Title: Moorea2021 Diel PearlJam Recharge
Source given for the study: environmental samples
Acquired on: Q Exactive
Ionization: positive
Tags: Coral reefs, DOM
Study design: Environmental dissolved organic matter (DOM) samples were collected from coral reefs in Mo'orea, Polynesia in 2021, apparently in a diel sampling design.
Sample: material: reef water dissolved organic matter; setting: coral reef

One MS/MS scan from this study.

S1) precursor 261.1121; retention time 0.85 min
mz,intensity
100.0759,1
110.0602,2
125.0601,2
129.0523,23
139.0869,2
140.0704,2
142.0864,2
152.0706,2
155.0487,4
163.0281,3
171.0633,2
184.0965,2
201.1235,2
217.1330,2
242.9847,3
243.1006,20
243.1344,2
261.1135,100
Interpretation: Ion formula probably C15H17O4+.
